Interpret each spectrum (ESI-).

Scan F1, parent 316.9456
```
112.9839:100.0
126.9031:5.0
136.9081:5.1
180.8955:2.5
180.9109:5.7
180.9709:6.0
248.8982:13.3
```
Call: Reads as inorganic or metal-containing ion. (p = 0.80) The spectrum may be mixed. It comes off at 487 s. CE 25.

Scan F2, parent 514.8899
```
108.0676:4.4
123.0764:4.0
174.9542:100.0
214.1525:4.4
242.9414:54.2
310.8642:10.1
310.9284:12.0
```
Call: Reads as inorganic or metal-containing ion. (p = 0.80). It comes off at 511 s. CE 25.

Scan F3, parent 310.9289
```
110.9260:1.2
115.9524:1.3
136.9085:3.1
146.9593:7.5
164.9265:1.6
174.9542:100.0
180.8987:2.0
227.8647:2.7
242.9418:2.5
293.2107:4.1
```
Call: Reads as inorganic or metal-containing ion. (p = 0.80). It comes off at 510 s. CE 25.

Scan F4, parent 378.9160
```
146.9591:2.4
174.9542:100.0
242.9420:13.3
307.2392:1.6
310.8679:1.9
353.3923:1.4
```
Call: Reads as inorganic or metal-containing ion. (p = 0.80). It comes off at 497 s. CE 25.

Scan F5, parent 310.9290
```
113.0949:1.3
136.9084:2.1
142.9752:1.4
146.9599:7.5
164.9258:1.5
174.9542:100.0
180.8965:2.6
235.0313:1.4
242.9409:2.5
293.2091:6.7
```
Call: Reads as inorganic or metal-containing ion. (p = 0.80). It comes off at 487 s. CE 25.

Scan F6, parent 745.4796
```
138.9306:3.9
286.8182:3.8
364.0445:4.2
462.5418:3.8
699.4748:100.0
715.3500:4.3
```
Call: Candidate ion formulas, none certain: C38H69N2O12-, score 0.11. It comes off at 532 s. CE 25.

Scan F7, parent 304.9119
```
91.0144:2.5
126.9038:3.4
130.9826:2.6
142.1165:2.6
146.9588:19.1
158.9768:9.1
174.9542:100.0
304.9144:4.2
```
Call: Reads as inorganic or metal-containing ion. A better scan would help confirm this. (p = 0.78). It comes off at 507 s. CE 25.

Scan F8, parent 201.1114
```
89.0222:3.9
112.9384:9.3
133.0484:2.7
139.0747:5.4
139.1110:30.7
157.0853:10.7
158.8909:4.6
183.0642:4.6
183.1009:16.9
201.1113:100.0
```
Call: Ion formula probably C10H17O4-. (p = 0.69). It comes off at 515 s. CE 25.
Fragment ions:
139.0747 = C8H11O2- loss of C2H6O2
139.1110 = C9H15O- loss of CH2O3
157.0853 = C8H13O3- loss of C2H4O
183.1009 = C10H15O3- loss of H2O
201.1113 = precursor

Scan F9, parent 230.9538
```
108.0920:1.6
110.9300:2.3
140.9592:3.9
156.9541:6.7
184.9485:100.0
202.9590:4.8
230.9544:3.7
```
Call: Reads as inorganic or metal-containing ion. (p = 0.80). It comes off at 519 s. CE 25.

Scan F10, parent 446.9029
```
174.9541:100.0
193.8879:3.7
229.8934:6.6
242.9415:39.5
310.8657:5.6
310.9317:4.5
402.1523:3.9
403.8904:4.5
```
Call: Reads as inorganic or metal-containing ion. (p = 0.80). It comes off at 510 s. CE 25.

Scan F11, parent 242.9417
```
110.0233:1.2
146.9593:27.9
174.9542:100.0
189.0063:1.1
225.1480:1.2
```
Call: Reads as inorganic or metal-containing ion. A better scan would help confirm this. (p = 0.78). It comes off at 512 s. CE 25.

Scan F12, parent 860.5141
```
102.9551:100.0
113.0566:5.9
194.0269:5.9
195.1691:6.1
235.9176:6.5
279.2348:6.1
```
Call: Ion formula probably C43H81ClNNaO10P-. This ion alone may not settle the call. (p = 0.63). It comes off at 557 s. CE 25.
Fragment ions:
113.0566 = C4H10NaO2-
194.0269 = C3H9NNaO7-

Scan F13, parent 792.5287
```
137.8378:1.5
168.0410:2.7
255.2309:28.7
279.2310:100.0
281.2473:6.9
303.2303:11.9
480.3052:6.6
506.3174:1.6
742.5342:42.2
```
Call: A weak lead: PC 34:2, C42H80NO8P, [M+Cl]-. (p = 0.53). It comes off at 552 s. CE 25.
Fragment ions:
255.2309 = C16H31O2-
279.2310 = C18H31O2-
281.2473 = C18H33O2-
303.2303 = C20H31O2-

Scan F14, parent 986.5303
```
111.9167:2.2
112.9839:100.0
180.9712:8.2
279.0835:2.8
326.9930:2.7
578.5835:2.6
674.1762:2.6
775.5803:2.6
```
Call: Ion formula probably C51H82NNaO14P-. This ion alone may not settle the call. (p = 0.59). It comes off at 492 s. CE 25.
Fragment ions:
112.9839 = C2H2NaO4-

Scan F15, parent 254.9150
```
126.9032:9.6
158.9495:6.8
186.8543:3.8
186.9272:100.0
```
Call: Reads as inorganic or metal-containing ion. (p = 0.80) The spectrum may be mixed. It comes off at 514 s. CE 25.

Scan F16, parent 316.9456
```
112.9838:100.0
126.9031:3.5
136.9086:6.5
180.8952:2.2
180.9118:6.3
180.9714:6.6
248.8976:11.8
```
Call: Reads as inorganic or metal-containing ion. (p = 0.80) The spectrum may be mixed. It comes off at 515 s. CE 25.

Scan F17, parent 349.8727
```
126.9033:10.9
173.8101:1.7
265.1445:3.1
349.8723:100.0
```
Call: Reads as inorganic or metal-containing ion. A better scan would help confirm this. (p = 0.78). It comes off at 508 s. CE 25.

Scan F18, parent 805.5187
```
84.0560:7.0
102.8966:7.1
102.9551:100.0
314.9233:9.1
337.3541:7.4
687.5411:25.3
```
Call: Ion formula probably C42H78O12P-. This ion alone may not settle the call. Much of the strong signal is not assigned to this ion. It comes off at 531 s. CE 25.

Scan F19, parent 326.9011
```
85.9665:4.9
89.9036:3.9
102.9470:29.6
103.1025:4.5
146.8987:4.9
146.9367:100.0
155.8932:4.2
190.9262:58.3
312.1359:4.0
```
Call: Reads as inorganic or metal-containing ion. (p = 0.80). It comes off at 511 s. CE 25.

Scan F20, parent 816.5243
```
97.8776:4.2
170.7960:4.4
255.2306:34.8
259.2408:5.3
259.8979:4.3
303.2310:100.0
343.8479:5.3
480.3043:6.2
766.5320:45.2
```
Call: Likely the lipid PC 36:4 (C44H80NO8P, [M+Cl]-). (p = 0.74). It comes off at 543 s. CE 25.
Fragment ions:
255.2306 = C16H31O2-
259.2408 = C19H31-
303.2310 = C20H31O2-

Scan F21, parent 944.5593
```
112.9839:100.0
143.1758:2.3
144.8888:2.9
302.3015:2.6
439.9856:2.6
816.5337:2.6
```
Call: Ion formula probably C50H84NNaO12P-. This ion alone may not settle the call. (p = 0.87). It comes off at 525 s. CE 25.
Fragment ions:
112.9839 = C2H2NaO4-

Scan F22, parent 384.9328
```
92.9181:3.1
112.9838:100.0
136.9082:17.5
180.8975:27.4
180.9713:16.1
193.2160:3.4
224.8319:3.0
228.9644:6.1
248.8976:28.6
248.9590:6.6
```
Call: Reads as inorganic or metal-containing ion. (p = 0.80). It comes off at 515 s. CE 25.

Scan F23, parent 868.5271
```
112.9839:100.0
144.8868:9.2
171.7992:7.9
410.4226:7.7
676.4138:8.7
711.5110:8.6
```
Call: Ion formula probably C44H80NNaO12P-. This ion alone may not settle the call. (p = 0.83). It comes off at 497 s. CE 25.
Fragment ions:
112.9839 = C2H2NaO4-

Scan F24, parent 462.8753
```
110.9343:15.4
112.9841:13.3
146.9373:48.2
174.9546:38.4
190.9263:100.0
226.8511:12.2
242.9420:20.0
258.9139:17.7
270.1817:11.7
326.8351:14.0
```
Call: Reads as inorganic or metal-containing ion. (p = 0.80). It comes off at 517 s. CE 25.

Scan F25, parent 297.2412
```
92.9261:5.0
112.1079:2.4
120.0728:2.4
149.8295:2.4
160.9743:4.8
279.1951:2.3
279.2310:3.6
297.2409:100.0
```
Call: Ion formula probably C18H33O3-. A better scan would help confirm this. It comes off at 535 s. CE 25.

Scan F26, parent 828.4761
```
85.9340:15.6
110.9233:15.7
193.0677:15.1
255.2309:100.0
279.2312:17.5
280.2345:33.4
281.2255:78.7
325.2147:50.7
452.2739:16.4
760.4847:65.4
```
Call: Ion formula probably C44H72NNaO10P-. This ion alone may not settle the call. (p = 0.52). It comes off at 499 s. CE 25.
Fragment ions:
255.2309 = C16H31O2-
279.2312 = C18H31O2-
281.2255 = C21H29-
325.2147 = C22H29O2-

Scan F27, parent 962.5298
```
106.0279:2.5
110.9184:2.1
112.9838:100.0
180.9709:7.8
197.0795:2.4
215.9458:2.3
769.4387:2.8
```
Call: Ion formula probably C49H82NNaO14P-. This ion alone may not settle the call. (p = 0.86). It comes off at 502 s. CE 25.
Fragment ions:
112.9838 = C2H2NaO4-

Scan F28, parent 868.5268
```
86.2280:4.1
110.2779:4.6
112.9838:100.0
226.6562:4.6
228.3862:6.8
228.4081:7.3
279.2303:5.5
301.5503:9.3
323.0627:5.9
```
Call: Ion formula C44H80NNaO12P-; adduct and structure open. This ion alone may not settle the call. (p = 0.94). It comes off at 490 s. CE 25.
Fragment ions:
112.9838 = C2H2NaO4-
279.2303 = C18H31O2-

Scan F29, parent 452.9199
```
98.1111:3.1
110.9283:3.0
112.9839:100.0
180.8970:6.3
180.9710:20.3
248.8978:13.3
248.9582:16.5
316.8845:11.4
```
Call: Reads as inorganic or metal-containing ion. (p = 0.80). It comes off at 512 s. CE 25.

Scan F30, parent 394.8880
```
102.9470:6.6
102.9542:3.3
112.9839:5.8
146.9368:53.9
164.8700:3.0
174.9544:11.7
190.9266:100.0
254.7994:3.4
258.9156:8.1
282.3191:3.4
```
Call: Reads as inorganic or metal-containing ion. (p = 0.80). It comes off at 497 s. CE 25.

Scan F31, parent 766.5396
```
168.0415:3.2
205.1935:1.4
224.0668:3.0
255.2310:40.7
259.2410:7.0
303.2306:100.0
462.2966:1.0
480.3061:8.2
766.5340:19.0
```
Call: Ion formula probably C41H77NNaO10-. This ion alone may not settle the call. (p = 0.65). It comes off at 541 s. CE 25.
Fragment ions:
255.2310 = C16H31O2-
259.2410 = C19H31-
303.2306 = C20H31O2-
766.5340 = precursor

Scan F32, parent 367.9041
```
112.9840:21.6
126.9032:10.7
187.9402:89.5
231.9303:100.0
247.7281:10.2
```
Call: Reads as inorganic or metal-containing ion. (p = 0.80). It comes off at 507 s. CE 25.

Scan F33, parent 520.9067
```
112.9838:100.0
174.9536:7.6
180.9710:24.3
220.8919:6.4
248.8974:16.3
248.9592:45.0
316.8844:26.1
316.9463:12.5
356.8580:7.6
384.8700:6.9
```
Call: Reads as inorganic or metal-containing ion. (p = 0.80). It comes off at 513 s. CE 25.

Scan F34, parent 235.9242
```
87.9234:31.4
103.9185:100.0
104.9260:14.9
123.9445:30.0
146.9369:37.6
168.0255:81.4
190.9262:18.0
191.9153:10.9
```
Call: Reads as inorganic or metal-containing ion. (p = 0.80). It comes off at 503 s. CE 25.

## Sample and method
Organism or sample type: Mus musculus
Instrument: Thermo Q Exactive Plus Orbitrap
Run details: time: 16 weeks; treatment: high-fat diet; method: negative mode, reversed phase C18; material: liver; genotype: LBP overexpression knock-in (LBP KI/KI)
Project: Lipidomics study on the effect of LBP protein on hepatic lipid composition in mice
